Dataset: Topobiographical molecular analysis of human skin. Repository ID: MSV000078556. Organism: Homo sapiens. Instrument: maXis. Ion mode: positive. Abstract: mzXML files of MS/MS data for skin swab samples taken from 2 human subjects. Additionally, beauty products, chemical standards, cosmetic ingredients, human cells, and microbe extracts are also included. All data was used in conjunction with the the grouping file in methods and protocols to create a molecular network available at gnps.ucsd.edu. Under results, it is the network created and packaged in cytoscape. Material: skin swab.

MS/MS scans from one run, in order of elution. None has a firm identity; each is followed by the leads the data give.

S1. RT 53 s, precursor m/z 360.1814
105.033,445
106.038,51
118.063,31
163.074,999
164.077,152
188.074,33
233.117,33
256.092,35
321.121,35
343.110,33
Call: Best ion formula, uncertain: C20H26NO5+. This scan alone may not settle the call. Confidence 0.66.

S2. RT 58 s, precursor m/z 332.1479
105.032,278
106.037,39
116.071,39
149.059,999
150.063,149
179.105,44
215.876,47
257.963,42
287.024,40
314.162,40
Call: Assigned ions: 179.105 C11H15O2+, 149.059 C9H9O2+, 105.032 C7H5O+. Tentatively Diethylene glycol dibenzoate, O=C(OCCOCCOC(=O)c1ccccc1)c1ccccc1 (C18H18O5, [M+NH4]+). Likely class: Benzene and substituted derivatives. Confidence 0.51.
Ranked candidates for C18H18O5 [M+NH4]+: Diethylene glycol dibenzoate, O=C(OCCOCCOC(=O)c1ccccc1)c1ccccc1, p=51% | other, p=49%

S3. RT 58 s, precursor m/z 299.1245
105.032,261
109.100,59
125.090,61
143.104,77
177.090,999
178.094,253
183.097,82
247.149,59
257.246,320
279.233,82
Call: C18H19O4+; most likely C18H18O4 as [M+H]+. No structure assigned. This scan alone may not settle the call. Confidence 0.77.
Ranked candidates for C18H18O4 [M+H]+: 4-benzoyloxybutyl benzoate, O=C(OCCCCOC(=O)c1ccccc1)c1ccccc1, p=12% | 3-benzoyloxybutyl benzoate, CC(CCOC(=O)c1ccccc1)OC(=O)c1ccccc1, p=6% | 3-benzoyloxybutan-2-yl benzoate, CC(OC(=O)c1ccccc1)C(C)OC(=O)c1ccccc1, p=4% | 2-benzoyloxybutyl benzoate, CCC(COC(=O)c1ccccc1)OC(=O)c1ccccc1, p=3% | other, p=75%

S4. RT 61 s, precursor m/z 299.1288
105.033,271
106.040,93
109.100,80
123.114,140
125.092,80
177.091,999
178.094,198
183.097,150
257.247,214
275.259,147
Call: C18H19O4+; most likely C18H18O4 as [M+H]+. No structure assigned. Likely class: Benzene and substituted derivatives. This scan alone may not settle the call. Confidence 0.83.
Ranked candidates for C18H18O4 [M+H]+: 4-benzoyloxybutyl benzoate, O=C(OCCCCOC(=O)c1ccccc1)c1ccccc1, p=14% | 3-benzoyloxybutyl benzoate, CC(CCOC(=O)c1ccccc1)OC(=O)c1ccccc1, p=7% | 3-benzoyloxybutan-2-yl benzoate, CC(OC(=O)c1ccccc1)C(C)OC(=O)c1ccccc1, p=4% | 2-benzoyloxybutyl benzoate, CCC(COC(=O)c1ccccc1)OC(=O)c1ccccc1, p=4% | other, p=71%

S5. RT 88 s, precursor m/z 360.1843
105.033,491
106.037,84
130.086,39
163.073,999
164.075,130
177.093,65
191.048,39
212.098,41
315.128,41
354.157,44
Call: Main product ions: 163.073 C10H11O2+, 105.033 C7H5O+. Likely Di(propylene glycol) dibenzoate, CC(COCC(C)OC(=O)c1ccccc1)OC(=O)c1ccccc1 or a close isomer (C20H22O5, [M+NH4]+). Likely class: Benzene and substituted derivatives. Confidence 0.80.
Ranked candidates for C20H22O5 [M+NH4]+: Di(propylene glycol) dibenzoate, CC(COCC(C)OC(=O)c1ccccc1)OC(=O)c1ccccc1, p=30% | 2-(2-benzoyloxypropoxy)propyl benzoate, CC(COC(=O)c1ccccc1)OCC(C)OC(=O)c1ccccc1, p=14% | 2-(1-benzoyloxypropan-2-yloxy)propyl benzoate, CC(COC(=O)c1ccccc1)OC(C)COC(=O)c1ccccc1, p=6% | 3-(3-benzoyloxypropoxy)propyl benzoate, O=C(OCCCOCCCOC(=O)c1ccccc1)c1ccccc1, p=4% | other, p=46%

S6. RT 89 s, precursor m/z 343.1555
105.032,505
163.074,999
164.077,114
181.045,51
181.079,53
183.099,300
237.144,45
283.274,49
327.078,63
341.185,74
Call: Fragment formulas: 183.099 C10H15O3+, 163.074 C10H11O2+, 105.032 C7H5O+. Tentatively Di(propylene glycol) dibenzoate, CC(COCC(C)OC(=O)c1ccccc1)OC(=O)c1ccccc1 (C20H22O5, [M+H]+). Likely class: Benzene and substituted derivatives. Confidence 0.57.
Ranked candidates for C20H22O5 [M+H]+: Di(propylene glycol) dibenzoate, CC(COCC(C)OC(=O)c1ccccc1)OC(=O)c1ccccc1, p=57% | 2-(2-benzoyloxypropoxy)propyl benzoate, CC(COC(=O)c1ccccc1)OCC(C)OC(=O)c1ccccc1, p=20% | 3-(3-benzoyloxypropoxy)propyl benzoate, O=C(OCCCOCCCOC(=O)c1ccccc1)c1ccccc1, p=6% | 2-(1-benzoyloxypropan-2-yloxy)propyl benzoate, CC(COC(=O)c1ccccc1)OC(C)COC(=O)c1ccccc1, p=6% | other, p=11%

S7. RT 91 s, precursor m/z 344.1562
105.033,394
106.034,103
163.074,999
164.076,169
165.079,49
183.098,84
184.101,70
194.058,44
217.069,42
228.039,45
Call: Tentatively Di(propylene glycol) dibenzoate, CC(COCC(C)OC(=O)c1ccccc1)OC(=O)c1ccccc1 (C20H22O5, [M+H]+). The selected precursor is its M+1 isotope peak. Confidence 0.51.

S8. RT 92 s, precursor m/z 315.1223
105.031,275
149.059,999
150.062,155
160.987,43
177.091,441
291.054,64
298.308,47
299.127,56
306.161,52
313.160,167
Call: Fragment formulas: 177.091 C11H13O2+, 149.059 C9H9O2+, 105.031 C7H5O+. [M+H]+ of C18H18O5, probably Diethylene glycol dibenzoate, O=C(OCCOCCOC(=O)c1ccccc1)c1ccccc1. Likely class: Benzene and substituted derivatives. Confidence 0.84.
Ranked candidates for C18H18O5 [M+H]+: Diethylene glycol dibenzoate, O=C(OCCOCCOC(=O)c1ccccc1)c1ccccc1, p=84% | other, p=16%

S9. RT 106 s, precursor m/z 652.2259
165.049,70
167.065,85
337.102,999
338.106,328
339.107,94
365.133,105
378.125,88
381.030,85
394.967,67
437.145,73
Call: Best ion formula, uncertain: C36H36NaO10+. The selected precursor is its M+1 isotope peak. Confidence 0.78.

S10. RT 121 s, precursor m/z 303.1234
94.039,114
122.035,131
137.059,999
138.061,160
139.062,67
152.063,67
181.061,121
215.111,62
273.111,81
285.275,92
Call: Fragment formulas: 273.111 C16H17O4+, 137.059 C8H9O2+. Best ion formula, uncertain: C17H19O5+. Confidence 0.58.

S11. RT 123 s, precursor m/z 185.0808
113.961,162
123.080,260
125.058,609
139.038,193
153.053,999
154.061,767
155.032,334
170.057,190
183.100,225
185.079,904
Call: Main product ions: 155.032 C7H7O4+, 153.053 C8H9O3+, 125.058 C7H9O2+, 123.080 C8H11O+. Tentatively 3,4,5-Trimethoxyphenol, COc1cc(O)cc(OC)c1OC (C9H12O4, [M+H]+). Confidence 0.57.
Ranked candidates for C9H12O4 [M+H]+: 3,4,5-Trimethoxyphenol, COc1cc(O)cc(OC)c1OC, p=57% | 2,4,5-trimethoxyphenol, COc1cc(OC)c(OC)cc1O, p=4% | 2,3,5-trimethoxyphenol, COc1cc(O)c(OC)c(OC)c1, p=4% | other, p=35%

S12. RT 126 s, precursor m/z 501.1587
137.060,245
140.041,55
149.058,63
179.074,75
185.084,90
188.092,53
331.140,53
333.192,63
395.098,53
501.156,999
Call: C20H30NaO13+; most likely C20H30O13 as [M+Na]+. No structure assigned. Another ion of the same compound would help confirm this. Confidence 0.75.

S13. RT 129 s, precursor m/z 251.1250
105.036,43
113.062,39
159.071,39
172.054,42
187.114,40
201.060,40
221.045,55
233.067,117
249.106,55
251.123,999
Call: Best ion formula, uncertain: C12H20NaO4+. This scan alone may not settle the call.

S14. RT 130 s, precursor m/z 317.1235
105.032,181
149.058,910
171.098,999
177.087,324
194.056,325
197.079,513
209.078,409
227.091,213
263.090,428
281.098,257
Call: C14H21O8+; most likely C14H20O8 as [M+H]+. No structure assigned. This scan alone may not settle the call. Confidence 0.84.

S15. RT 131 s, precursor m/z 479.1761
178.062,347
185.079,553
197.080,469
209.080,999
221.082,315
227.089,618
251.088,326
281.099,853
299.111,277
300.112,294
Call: Assigned ions: 281.099 C14H17O6+, 209.080 C11H13O4+. Likely Kelampayoside A, COc1cc(OC2OC(COC3OCC(O)(CO)C3O)C(O)C(O)C2O)cc(OC)c1OC or a close isomer (C20H30O13, [M+H]+). Likely class: Organooxygen compounds. Confidence 0.86.
Ranked candidates for C20H30O13 [M+H]+: Kelampayoside A, COc1cc(OC2OC(COC3OCC(O)(CO)C3O)C(O)C(O)C2O)cc(OC)c1OC, p=23% | COc1cc(OC2OC(COC3OCC(O)C(O)C3O)C(O)C(O)C2O)cc(OC)c1OC, p=3% | other, p=74%

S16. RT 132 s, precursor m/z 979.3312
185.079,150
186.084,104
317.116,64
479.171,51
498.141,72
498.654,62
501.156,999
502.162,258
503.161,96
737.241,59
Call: Ion formula C40H60NaO26+; adduct and structure open. This scan alone may not settle the call. Confidence 0.92.

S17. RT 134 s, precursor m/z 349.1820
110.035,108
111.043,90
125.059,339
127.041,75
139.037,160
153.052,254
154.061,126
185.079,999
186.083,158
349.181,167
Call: [M+Na]+ of C14H30O8, probably heptaethylene glycol, OCCOCCOCCOCCOCCOCCOCCO. Another ion of the same compound would help confirm this. Confidence 0.71.

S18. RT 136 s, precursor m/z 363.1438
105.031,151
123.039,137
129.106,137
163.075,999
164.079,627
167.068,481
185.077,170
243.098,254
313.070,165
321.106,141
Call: Ion formula C19H23O7+; adduct and structure open. This scan alone may not settle the call. Some main peaks are unassigned, so the spectrum may be mixed.

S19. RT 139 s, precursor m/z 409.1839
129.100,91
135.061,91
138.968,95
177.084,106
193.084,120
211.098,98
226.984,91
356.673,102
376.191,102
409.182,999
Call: Best ion formula, uncertain: C19H30NaO8+. Another ion of the same compound would help confirm this.

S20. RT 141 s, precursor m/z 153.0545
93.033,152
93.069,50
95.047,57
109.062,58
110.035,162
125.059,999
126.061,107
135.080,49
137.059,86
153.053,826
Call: Fragments: 125.059 C7H9O2+, 93.033 C6H5O+. C8H9O3+; most likely C8H8O3 as [M+H]+. No structure assigned. Confidence 0.73.

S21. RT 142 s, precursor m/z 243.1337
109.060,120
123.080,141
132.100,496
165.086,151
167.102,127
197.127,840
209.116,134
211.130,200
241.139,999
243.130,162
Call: C11H19N2O4+; most likely C11H18N2O4 as [M+H]+. No structure assigned. This scan alone may not settle the call. Confidence 0.81.
Ranked candidates for C11H18N2O4 [M+H]+: Pyroglutamylleucine, CC(C)CC(NC(=O)C1CCC(=O)N1)C(=O)O, p=31% | PyroglutamylIsoleucine, CCC(C)C(NC(=O)C1CCC(=O)N1)C(=O)O, p=7% | other, p=62%

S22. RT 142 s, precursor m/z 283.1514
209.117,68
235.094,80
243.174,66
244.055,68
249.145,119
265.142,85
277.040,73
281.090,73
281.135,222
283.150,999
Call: Best ion formula, uncertain: C15H23O5+. This scan alone may not settle the call.

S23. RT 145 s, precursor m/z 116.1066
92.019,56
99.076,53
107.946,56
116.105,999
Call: Best ion formula, uncertain: C6H14NO+.

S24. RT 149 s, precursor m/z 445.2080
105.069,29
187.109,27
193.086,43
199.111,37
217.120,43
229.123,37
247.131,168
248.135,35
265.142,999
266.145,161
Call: Main product ions: 265.142 C15H21O4+, 247.131 C15H19O3+, 217.120 C14H17O2+, 193.086 C11H13O3+. Likely dihydrophaseic acid 4-O-glucoside, CC(C=CC1(O)C2(C)COC1(C)CC(OC1OC(CO)C(O)C(O)C1O)C2)=CC(=O)O or a close isomer (C21H32O10, [M+H]+). Likely class: Prenol lipids. Confidence 0.71.
Ranked candidates for C21H32O10 [M+H]+: dihydrophaseic acid 4-O-glucoside, CC(C=CC1(O)C2(C)COC1(C)CC(OC1OC(CO)C(O)C(O)C1O)C2)=CC(=O)O, p=71% | CC1C2(OC3OC(CO)C(O)C(O)C3O)CC34CC(=O)OC3(CC(O)C4C)C1(C)CO2, p=9% | other, p=20%

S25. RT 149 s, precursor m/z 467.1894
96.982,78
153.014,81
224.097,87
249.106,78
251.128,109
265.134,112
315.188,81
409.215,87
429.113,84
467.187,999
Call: Best ion formula, uncertain: C21H32NaO10+. Another ion of the same compound would help confirm this. Confidence 0.89.

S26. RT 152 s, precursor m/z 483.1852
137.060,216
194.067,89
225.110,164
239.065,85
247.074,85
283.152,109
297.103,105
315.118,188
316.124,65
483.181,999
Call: Likely CC(CCc1ccc(O)cc1)OC1OC(COC2OCC(O)(CO)C2O)C(O)C(O)C1O or a close isomer (C21H32O11, [M+Na]+). Another ion of the same compound would help confirm this. Confidence 0.74.

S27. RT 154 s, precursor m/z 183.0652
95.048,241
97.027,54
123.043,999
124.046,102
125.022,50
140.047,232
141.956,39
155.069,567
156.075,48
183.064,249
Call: Assigned ions: 155.069 C8H11O3+, 123.043 C7H7O2+, 95.048 C6H7O+. Tentatively Syringaldehyde, COc1cc(C=O)cc(OC)c1O (C9H10O4, [M+H]+). Likely class: Phenols. Confidence 0.69.
Ranked candidates for C9H10O4 [M+H]+: Syringaldehyde, COc1cc(C=O)cc(OC)c1O, p=69% | other, p=31%

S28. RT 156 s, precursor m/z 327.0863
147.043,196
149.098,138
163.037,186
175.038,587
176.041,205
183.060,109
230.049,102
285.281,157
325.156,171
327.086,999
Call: Main product ions: 175.038 C10H7O3+, 163.037 C9H7O3+, 147.043 C9H7O2+. Best ion formula, uncertain: C18H15O6+. Confidence 0.83.

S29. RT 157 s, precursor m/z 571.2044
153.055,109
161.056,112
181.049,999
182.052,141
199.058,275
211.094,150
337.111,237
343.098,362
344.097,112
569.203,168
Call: C26H35O14+; most likely C26H34O14 as [M+H]+. No structure assigned. This scan alone may not settle the call. Confidence 0.84.

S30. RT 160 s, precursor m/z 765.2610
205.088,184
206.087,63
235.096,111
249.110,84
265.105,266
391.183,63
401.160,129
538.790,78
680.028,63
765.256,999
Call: [M+Na]+ of C34H46O18; a weak lead is Eleutheroside E, COc1cc(C2OCC3C(c4cc(OC)c(OC5OC(CO)C(O)C(O)C5O)c(OC)c4)OCC23)cc(OC)c1OC1OC(CO)C(O)C(O)C1O or something close to it. Another ion of the same compound would help confirm this. Confidence 0.67.

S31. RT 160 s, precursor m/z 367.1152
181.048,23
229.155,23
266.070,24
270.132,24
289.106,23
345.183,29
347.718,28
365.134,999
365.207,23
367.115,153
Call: Ion formula C19H20NaO6+; adduct and structure open. Another ion of the same compound would help confirm this. Some main peaks are unassigned, so the spectrum may be mixed.

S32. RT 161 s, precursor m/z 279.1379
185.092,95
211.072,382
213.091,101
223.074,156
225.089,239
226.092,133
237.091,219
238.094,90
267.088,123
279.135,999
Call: Best ion formula, uncertain: C19H19O2+. This scan alone may not settle the call.

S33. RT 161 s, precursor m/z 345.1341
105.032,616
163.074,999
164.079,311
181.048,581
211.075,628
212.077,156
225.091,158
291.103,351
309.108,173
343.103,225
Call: Best ion formula, uncertain: C19H21O6+. This scan alone may not settle the call. Confidence 0.80.

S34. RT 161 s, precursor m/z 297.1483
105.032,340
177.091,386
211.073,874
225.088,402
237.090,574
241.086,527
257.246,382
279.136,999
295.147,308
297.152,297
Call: Fragment formulas: 279.136 C19H19O2+, 237.090 C16H13O2+, 211.073 C14H11O2+. Best ion formula, uncertain: C19H21O3+. Confidence 0.82.
